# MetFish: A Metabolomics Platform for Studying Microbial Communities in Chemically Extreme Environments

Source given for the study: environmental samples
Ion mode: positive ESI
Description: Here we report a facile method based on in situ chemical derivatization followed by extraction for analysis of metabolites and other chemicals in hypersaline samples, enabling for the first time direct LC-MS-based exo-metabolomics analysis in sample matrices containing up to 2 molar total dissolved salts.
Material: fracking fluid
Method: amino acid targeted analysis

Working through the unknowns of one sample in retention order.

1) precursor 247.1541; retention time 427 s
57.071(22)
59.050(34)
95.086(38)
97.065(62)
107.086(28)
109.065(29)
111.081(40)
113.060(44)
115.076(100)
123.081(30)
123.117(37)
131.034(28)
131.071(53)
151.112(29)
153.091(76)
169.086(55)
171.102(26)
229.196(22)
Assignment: C12H23O5+; most likely C12H22O5 as [M+H]+. No structure assigned. (p = 0.83).
Peak assignments: 57.071 C4H9+ (loss of C8H14O5) | 59.050 C3H7O+ (loss of C9H16O4) | 95.086 C7H11+ (loss of C5H12O5) | 97.065 C6H9O+ (loss of C6H14O4) | 107.086 C8H11+ (loss of C4H12O5) | 109.065 C7H9O+ (loss of C5H14O4) | 111.081 C7H11O+ (loss of C5H12O4) | 113.060 C6H9O2+ (loss of C6H14O3) | 115.076 C6H11O2+ (loss of C6H12O3) | 123.081 C8H11O+ (loss of C4H12O4) | 123.117 C9H15+ (loss of C3H8O5) | 131.034 C5H7O4+ (loss of C7H16O) | 131.071 C6H11O3+ (loss of C6H12O2) | 151.112 C10H15O+ (loss of C2H8O4) | 153.091 C9H13O2+ (loss of C3H10O3) | 169.086 C9H13O3+ (loss of C3H10O2)

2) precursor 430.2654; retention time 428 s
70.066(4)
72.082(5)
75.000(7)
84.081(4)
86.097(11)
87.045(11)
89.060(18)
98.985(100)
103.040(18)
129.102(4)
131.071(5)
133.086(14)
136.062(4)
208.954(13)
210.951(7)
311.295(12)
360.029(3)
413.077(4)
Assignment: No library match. No confident formula. By mass alone: 103.040 C4H7O3+, 89.060 C4H9O2+, 87.045 C4H7O2+, 86.097 C5H12N+, 72.082 C4H10N+. Often a marker: 89.060 (polyethylene glycol unit); isomers are possible.

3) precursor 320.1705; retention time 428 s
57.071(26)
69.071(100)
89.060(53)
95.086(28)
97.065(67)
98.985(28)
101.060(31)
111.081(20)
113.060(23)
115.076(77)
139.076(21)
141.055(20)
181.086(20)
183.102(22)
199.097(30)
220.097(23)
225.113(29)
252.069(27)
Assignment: Best ion formula, uncertain: C14H26NO7+. (p = 0.78).
Peak assignments: 57.071 C4H9+ | 69.071 C5H9+ | 89.060 C4H9O2+ | 95.086 C7H11+ | 97.065 C6H9O+ | 101.060 C5H9O2+ | 111.081 C7H11O+ | 113.060 C6H9O2+ | 115.076 C6H11O2+ | 139.076 C8H11O2+ (loss of C6H15NO5) | 141.055 C7H9O3+ (loss of C7H17NO4) | 183.102 C10H15O3+ (loss of C4H11NO4) | 199.097 C10H15O4+ (loss of C4H11NO3) | 220.097 C12H14NO3+ (loss of C2H12O4) | 225.113 C12H17O4+ (loss of C2H9NO3)

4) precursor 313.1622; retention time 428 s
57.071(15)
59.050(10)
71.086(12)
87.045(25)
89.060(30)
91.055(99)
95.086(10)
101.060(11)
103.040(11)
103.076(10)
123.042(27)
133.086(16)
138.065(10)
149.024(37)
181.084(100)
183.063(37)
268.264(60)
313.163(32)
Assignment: Best ion formula, uncertain: C14H26NaO6+. This ion alone may not settle the call. (p = 0.71).
Peak assignments: 57.071 C4H9+ | 59.050 C3H7O+ | 71.086 C5H11+ | 87.045 C4H7O2+ | 89.060 C4H9O2+ | 91.055 C7H7+ | 95.086 C7H11+ | 101.060 C5H9O2+ | 103.040 C4H7O3+ | 103.076 C5H11O2+ | 123.042 C5H8NaO2+ (loss of C9H18O4) | 133.086 C6H13O3+ (loss of C8H13NaO3) | 181.084 C8H14NaO3+ (loss of C6H12O3) | 183.063 C7H12NaO4+ (loss of C7H14O2) | 313.163 C14H26NaO6+ precursor

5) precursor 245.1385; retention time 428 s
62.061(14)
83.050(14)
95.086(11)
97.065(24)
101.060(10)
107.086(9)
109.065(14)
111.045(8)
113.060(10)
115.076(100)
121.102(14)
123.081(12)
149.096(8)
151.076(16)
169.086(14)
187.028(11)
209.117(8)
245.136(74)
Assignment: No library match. No confident formula. By mass alone: 123.081 C8H11O+, 121.102 C9H13+, 115.076 C6H11O2+, 113.060 C6H9O2+, 111.045 C6H7O2+, 109.065 C7H9O+, 107.086 C8H11+, 101.060 C5H9O2+, 97.065 C6H9O+, 95.086 C7H11+, 83.050 C5H7O+, 62.061 C2H8NO+.

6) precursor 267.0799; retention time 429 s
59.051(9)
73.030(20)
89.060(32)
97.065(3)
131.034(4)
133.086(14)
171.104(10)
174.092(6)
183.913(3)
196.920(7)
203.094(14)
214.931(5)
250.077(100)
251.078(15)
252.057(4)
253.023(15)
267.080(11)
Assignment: C12H15N2O3S+; most likely C12H14N2O3S as [M+H]+. No structure assigned. (p = 0.84).
Peak assignments: 250.077 C12H14N2O2S+• | 267.080 C12H15N2O3S+ precursor

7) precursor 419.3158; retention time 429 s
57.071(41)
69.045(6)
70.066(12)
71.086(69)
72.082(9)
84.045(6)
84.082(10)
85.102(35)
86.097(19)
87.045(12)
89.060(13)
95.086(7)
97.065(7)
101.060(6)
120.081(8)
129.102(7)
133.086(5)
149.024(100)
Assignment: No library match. No confident formula. By mass alone: 120.081 C8H10N+, 101.060 C5H9O2+, 97.065 C6H9O+, 95.086 C7H11+, 89.060 C4H9O2+, 87.045 C4H7O2+, 86.097 C5H12N+, 85.102 C6H13+, 84.082 C5H10N+, 84.045 C4H6NO+, 72.082 C4H10N+, 71.086 C5H11+, 70.066 C4H8N+, 69.045 C3H5N2+, 57.071 C4H9+. Often a marker: 86.097 (leucine or isoleucine immonium); isomers are possible.

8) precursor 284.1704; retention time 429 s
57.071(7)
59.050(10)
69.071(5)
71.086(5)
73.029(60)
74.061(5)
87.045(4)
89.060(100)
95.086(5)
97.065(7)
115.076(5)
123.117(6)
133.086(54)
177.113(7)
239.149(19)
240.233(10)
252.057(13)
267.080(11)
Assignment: C11H26NO7+; most likely C11H22O7 as [M+NH4]+. No structure assigned. Class: Carboxylic acids and derivatives. (p = 0.89).
Structure candidates for C11H22O7 [M+NH4]+, most likely first: O=COCCOCCOCCOCCOCCO (in silico) 21% | none of these 79%
Peak assignments: 57.071 C4H9+ | 59.050 C3H7O+ | 69.071 C5H9+ | 71.086 C5H11+ | 73.029 C3H5O2+ | 87.045 C4H7O2+ (loss of C7H19NO5) | 89.060 C4H9O2+ (loss of C7H17NO5) | 95.086 C7H11+ (loss of C4H15NO7) | 97.065 C6H9O+ (loss of C5H17NO6) | 115.076 C6H11O2+ (loss of C5H15NO5) | 123.117 C9H15+ (loss of C2H11NO7) | 133.086 C6H13O3+ (loss of C5H13NO4) | 177.113 C8H17O4+ (loss of C3H9NO3) | 239.149 C10H23O6+ (loss of CH3NO)

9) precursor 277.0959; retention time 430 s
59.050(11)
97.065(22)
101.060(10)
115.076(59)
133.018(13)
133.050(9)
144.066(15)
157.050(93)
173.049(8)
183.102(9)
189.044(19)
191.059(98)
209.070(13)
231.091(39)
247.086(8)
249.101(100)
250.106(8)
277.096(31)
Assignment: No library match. Tentative formulas, best first: C11H18ClN2O4+ (score 0.13, explains 94%). Neutral losses: CO to 249.101, CH2O2 to 231.091. By mass alone: 144.066 C6H10NO3+, 115.076 C6H11O2+, 101.060 C5H9O2+, 97.065 C6H9O+, 59.050 C3H7O+.

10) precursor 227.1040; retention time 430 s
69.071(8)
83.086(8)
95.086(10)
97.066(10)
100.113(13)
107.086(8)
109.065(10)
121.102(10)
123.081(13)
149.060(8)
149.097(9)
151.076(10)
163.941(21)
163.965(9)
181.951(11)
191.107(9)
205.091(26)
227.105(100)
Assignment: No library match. No confident formula. By mass alone: 123.081 C8H11O+, 121.102 C9H13+, 109.065 C7H9O+, 107.086 C8H11+, 100.113 C6H14N+, 97.066 C6H9O+, 95.086 C7H11+, 83.086 C6H11+, 69.071 C5H9+.

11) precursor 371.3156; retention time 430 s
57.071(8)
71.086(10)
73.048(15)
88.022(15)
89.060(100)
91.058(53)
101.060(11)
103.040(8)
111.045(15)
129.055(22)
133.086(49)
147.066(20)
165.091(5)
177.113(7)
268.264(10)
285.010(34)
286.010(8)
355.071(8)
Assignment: Best ion formula, uncertain: C22H43O4+. This spectrum alone may not be enough to confirm it. (p = 0.70).
Structure candidates for C22H42O4 [M+H]+, most likely first: Di(2-ethylhexyl) adipate, CCCCC(CC)COC(=O)CCCCC(=O)OCC(CC)CCCC 30% | Dioctyl adipate, CCCCCCCCOC(=O)CCCCC(=O)OCCCCCCCC 5% | none of these 65%
Peak assignments: 57.071 C4H9+ | 71.086 C5H11+ | 101.060 C5H9O2+ | 103.040 C4H7O3+ | 111.045 C6H7O2+ | 129.055 C6H9O3+ | 147.066 C6H11O4+ | 165.091 C10H13O2+

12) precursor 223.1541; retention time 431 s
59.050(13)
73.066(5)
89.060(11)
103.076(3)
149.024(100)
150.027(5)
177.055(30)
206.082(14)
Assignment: C10H23O5+; most likely C10H22O5 as [M+H]+. No structure assigned. Some main peaks are unassigned, so the spectrum may be mixed.

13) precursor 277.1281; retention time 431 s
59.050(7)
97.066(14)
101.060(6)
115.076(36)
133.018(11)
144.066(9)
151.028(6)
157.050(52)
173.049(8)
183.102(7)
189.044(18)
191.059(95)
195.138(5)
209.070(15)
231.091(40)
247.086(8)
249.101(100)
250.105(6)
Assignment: Best ion formula, uncertain: C12H21O7+. Some main peaks are unassigned, so the spectrum may be mixed.

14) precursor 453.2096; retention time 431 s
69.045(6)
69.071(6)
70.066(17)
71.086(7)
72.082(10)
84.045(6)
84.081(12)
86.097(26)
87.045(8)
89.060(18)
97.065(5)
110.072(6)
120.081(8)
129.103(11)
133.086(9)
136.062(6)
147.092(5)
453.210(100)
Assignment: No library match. Tentative formulas, best first: C19H29N6O7+ (score 0.23, explains 100%). Neutral losses: C12H20O10 to 129.103. By mass alone: 147.092 C9H11N2+, 129.103 C6H13N2O+, 120.081 C8H10N+, 110.072 C5H8N3+, 97.065 C6H9O+, 89.060 C4H9O2+, 87.045 C4H7O2+, 86.097 C5H12N+, 84.081 C5H10N+, 84.045 C4H6NO+, 72.082 C4H10N+, 71.086 C5H11+, 70.066 C4H8N+, 69.071 C5H9+, 69.045 C3H5N2+. Often a marker: 120.081 (phenylalanine immonium), 110.072 (histidine immonium), 89.060 (polyethylene glycol unit); isomers are possible.

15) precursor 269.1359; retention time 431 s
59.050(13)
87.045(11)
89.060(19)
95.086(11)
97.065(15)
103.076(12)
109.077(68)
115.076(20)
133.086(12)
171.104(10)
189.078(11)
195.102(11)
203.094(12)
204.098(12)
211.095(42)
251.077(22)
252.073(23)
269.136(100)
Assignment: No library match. No confident formula. By mass alone: 115.076 C6H11O2+, 109.077 C6H9N2+, 103.076 C5H11O2+, 97.065 C6H9O+, 95.086 C7H11+, 89.060 C4H9O2+, 87.045 C4H7O2+, 59.050 C3H7O+. Often a marker: 89.060 (polyethylene glycol unit); isomers are possible.

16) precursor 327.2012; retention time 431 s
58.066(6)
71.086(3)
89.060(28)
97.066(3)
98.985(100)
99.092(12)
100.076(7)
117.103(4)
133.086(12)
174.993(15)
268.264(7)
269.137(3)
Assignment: Best ion formula, uncertain: C14H31O8+. This ion alone may not settle the call. Some main peaks are unassigned, so the spectrum may be mixed.

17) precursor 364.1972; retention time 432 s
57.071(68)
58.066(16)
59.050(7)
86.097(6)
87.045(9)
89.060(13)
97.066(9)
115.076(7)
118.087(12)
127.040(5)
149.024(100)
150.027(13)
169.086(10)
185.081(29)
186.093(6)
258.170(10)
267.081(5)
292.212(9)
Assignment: C16H30NO8+; most likely C16H26O8 as [M+NH4]+. No structure assigned. (p = 0.79).
Peak assignments: 57.071 C4H9+ | 59.050 C3H7O+ | 87.045 C4H7O2+ | 89.060 C4H9O2+ | 97.066 C6H9O+ | 115.076 C6H11O2+ | 127.040 C6H7O3+ | 149.024 C8H5O3+ | 169.086 C9H13O3+ (loss of C7H17NO5) | 185.081 C9H13O4+ (loss of C7H17NO4) | 186.093 C12H12NO+ (loss of C4H18O7)

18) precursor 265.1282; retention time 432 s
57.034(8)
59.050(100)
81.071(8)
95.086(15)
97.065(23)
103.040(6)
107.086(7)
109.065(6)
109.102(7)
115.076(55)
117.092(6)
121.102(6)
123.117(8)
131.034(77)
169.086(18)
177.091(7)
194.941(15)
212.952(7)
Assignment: C11H21O7+; most likely C11H20O7 as [M+H]+. No structure assigned. (p = 0.77).
Peak assignments: 57.034 C3H5O+ | 59.050 C3H7O+ | 81.071 C6H9+ (loss of C5H12O7) | 95.086 C7H11+ (loss of C4H10O7) | 97.065 C6H9O+ (loss of C5H12O6) | 103.040 C4H7O3+ (loss of C7H14O4) | 107.086 C8H11+ (loss of C3H10O7) | 109.065 C7H9O+ (loss of C4H12O6) | 109.102 C8H13+ (loss of C3H8O7) | 115.076 C6H11O2+ (loss of C5H10O5) | 117.092 C6H13O2+ (loss of C5H8O5) | 121.102 C9H13+ (loss of C2H8O7) | 123.117 C9H15+ (loss of C2H6O7) | 131.034 C5H7O4+ (loss of C6H14O3) | 169.086 C9H13O3+ (loss of C2H8O4)

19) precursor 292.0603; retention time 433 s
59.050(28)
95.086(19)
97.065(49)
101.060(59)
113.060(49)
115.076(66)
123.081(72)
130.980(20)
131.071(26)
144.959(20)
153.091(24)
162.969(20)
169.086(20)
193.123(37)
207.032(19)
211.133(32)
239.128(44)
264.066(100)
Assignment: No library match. Tentative formulas, best first: C9H14N3O6S+ (score 0.78, explains 77%). The first would be C9H13N3O6S as [M+H]+. Assuming C9H14N3O6S+: main product ions: 264.066 C8H14N3O5S+, 131.071 C6H11O3+, 130.980 C4H3O3S+, 123.081 C8H11O+, 115.076 C6H11O2+, 113.060 C6H9O2+, 101.060 C5H9O2+, 97.065 C6H9O+, 95.086 C7H11+, 59.050 C3H7O+. Neutral losses: CO to 264.066.

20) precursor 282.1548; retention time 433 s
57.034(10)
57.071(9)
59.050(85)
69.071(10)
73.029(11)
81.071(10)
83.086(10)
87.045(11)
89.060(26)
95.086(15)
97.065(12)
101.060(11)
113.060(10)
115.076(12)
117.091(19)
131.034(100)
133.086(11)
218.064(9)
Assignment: C11H24NO7+; most likely C11H20O7 as [M+NH4]+. No structure assigned. (p = 0.80).
Peak assignments: 57.034 C3H5O+ | 57.071 C4H9+ | 59.050 C3H7O+ | 69.071 C5H9+ | 73.029 C3H5O2+ | 81.071 C6H9+ | 83.086 C6H11+ (loss of C5H13NO7) | 87.045 C4H7O2+ (loss of C7H17NO5) | 89.060 C4H9O2+ (loss of C7H15NO5) | 95.086 C7H11+ (loss of C4H13NO7) | 97.065 C6H9O+ (loss of C5H15NO6) | 101.060 C5H9O2+ (loss of C6H15NO5) | 113.060 C6H9O2+ (loss of C5H15NO5) | 115.076 C6H11O2+ (loss of C5H13NO5) | 117.091 C6H13O2+ (loss of C5H11NO5) | 131.034 C5H7O4+ (loss of C6H17NO3) | 133.086 C6H13O3+ (loss of C5H11NO4)

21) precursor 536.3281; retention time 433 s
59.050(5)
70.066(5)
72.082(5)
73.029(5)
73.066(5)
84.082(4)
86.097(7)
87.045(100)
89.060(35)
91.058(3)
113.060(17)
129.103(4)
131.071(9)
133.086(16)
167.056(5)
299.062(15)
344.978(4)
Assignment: C22H50NO13+; most likely C22H46O13 as [M+NH4]+. No structure assigned. (p = 0.81).
Peak assignments: 59.050 C3H7O+ | 73.029 C3H5O2+ | 73.066 C4H9O+ | 87.045 C4H7O2+ | 89.060 C4H9O2+ | 113.060 C6H9O2+ | 131.071 C6H11O3+ | 133.086 C6H13O3+ | 167.056 C5H11O6+

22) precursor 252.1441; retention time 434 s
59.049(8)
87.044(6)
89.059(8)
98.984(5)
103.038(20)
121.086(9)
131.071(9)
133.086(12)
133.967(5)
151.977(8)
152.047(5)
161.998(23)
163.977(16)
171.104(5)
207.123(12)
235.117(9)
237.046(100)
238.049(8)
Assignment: Best ion formula, uncertain: C10H22NO6+. This ion alone may not settle the call.

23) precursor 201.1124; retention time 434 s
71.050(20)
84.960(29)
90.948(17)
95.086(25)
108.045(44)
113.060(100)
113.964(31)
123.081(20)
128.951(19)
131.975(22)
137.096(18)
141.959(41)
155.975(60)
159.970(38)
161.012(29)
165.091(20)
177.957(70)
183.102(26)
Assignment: Ion formula C10H17O4+; adduct and structure open.

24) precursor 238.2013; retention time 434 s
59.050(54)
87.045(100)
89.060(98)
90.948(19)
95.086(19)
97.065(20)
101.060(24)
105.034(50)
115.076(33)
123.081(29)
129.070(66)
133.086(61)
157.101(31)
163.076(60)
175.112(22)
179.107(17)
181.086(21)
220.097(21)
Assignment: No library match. No confident formula.

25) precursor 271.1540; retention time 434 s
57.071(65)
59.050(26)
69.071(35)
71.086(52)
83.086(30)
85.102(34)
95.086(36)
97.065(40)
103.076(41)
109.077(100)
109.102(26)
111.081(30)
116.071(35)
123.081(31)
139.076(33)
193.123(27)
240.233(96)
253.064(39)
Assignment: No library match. No confident formula. Neutral losses: C6H10O5 to 109.102. By mass alone: 123.081 C8H11O+, 111.081 C7H11O+, 109.102 C8H13+, 109.077 C6H9N2+, 103.076 C5H11O2+, 97.065 C6H9O+, 95.086 C7H11+, 85.102 C6H13+, 83.086 C6H11+, 71.086 C5H11+, 69.071 C5H9+, 59.050 C3H7O+, 57.071 C4H9+.
